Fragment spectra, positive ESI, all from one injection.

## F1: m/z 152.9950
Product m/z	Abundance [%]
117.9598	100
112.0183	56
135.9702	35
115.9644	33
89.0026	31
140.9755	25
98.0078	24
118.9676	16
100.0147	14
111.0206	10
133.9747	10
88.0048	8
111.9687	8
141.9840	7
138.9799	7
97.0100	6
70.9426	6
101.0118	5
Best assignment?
Likely inorganic or metal-containing ion. RT 12.7 min.

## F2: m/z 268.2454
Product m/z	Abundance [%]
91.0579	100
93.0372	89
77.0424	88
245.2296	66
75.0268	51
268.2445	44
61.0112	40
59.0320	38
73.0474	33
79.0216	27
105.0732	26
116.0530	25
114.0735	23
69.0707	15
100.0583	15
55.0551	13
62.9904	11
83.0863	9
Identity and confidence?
Unknown. RT 12.7 min.

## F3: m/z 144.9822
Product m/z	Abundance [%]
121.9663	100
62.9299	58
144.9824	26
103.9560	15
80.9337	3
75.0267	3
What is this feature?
Likely inorganic or metal-containing ion. RT 12.7 min.

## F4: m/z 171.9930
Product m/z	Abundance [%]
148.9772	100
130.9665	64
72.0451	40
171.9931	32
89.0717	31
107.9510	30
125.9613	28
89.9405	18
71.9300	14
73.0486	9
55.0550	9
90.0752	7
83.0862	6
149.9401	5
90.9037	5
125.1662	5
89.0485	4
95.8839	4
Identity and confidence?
Likely inorganic or metal-containing ion. RT 12.7 min.

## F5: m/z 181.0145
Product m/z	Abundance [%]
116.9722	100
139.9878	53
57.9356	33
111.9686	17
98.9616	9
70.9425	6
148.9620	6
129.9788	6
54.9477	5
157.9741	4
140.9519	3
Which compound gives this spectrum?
Likely inorganic or metal-containing ion. RT 12.7 min.

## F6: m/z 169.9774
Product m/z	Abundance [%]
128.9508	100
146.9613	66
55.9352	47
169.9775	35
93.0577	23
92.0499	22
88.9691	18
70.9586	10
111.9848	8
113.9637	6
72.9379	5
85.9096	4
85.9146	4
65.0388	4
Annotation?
Likely inorganic or metal-containing ion. RT 12.7 min.

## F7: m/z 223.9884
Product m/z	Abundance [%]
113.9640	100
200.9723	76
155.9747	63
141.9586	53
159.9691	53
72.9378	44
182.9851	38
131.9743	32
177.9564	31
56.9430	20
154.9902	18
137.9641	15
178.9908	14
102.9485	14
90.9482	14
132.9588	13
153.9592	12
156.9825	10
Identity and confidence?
Likely inorganic or metal-containing ion. RT 12.7 min.

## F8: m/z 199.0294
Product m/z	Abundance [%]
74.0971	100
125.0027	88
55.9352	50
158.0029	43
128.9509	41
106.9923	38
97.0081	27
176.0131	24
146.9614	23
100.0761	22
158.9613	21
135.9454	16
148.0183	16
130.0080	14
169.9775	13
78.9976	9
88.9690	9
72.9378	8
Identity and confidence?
Unknown. RT 12.7 min.

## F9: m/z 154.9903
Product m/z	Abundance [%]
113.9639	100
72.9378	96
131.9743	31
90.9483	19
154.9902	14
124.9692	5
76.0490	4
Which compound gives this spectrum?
Likely inorganic or metal-containing ion. RT 12.6 min.

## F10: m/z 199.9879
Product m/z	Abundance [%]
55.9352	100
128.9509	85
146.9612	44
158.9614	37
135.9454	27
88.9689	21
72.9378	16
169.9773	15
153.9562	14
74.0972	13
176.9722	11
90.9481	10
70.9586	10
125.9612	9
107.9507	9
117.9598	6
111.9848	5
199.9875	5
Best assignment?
Likely inorganic or metal-containing ion. RT 12.6 min.

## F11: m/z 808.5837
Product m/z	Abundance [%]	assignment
184.0733	100
86.0970	78	C5H12N+
125.0000	26
60.0816	20	C3H10N+
808.5823	13	C44H84NNaO8P+ (precursor)
71.0738	10
146.9814	5	C2H5NaO4P+
104.1073	5	C5H14NO+
81.0706	4	C6H9+
67.0549	4	C5H7+
95.0859	4
98.9845	3
56.0502	3
55.0550	2
57.0708	2
163.0153	2
71.0864	2
What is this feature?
Best ion formula, uncertain: C44H84NNaO8P+. RT 12.7 min.

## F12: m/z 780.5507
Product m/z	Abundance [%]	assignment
146.9818	100	C2H5NaO4P+
86.0970	92	C5H12N+
780.5510	69	C42H80NNaO8P+ (precursor)
67.0550	40	C5H7+
57.0707	37	C4H9+
81.0705	34	C6H9+
95.0860	32	C7H11+
71.0862	21	C5H11+
71.0737	21
55.0551	16	C4H7+
69.0706	15	C5H9+
79.0549	12	C6H7+
184.0734	12
85.1017	8	C6H13+
109.1014	8	C8H13+
83.0862	7	C6H11+
125.0001	7
91.0547	6	C7H7+
What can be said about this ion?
Ion C42H80NNaO8P+, likely [M+Na]+ of C42H80NO8P; structure open. Likely class: Glycerophospholipids. RT 12.7 min.

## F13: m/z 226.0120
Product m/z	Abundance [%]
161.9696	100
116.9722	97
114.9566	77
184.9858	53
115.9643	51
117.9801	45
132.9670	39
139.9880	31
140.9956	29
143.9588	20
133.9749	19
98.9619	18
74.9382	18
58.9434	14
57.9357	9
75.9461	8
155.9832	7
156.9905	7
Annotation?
Likely inorganic or metal-containing ion. RT 12.7 min.

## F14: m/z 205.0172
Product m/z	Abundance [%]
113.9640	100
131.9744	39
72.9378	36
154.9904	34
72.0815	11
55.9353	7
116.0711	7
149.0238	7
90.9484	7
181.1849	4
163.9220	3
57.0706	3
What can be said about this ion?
Likely inorganic or metal-containing ion. RT 12.7 min.

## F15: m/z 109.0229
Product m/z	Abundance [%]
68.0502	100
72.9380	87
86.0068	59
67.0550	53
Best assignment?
Likely inorganic or metal-containing ion. A better scan would help confirm this. RT 12.7 min.

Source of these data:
Instrument: Q Exactive
Sample: method: C18 positive, Q Exactive Plus; run type: blank
Study: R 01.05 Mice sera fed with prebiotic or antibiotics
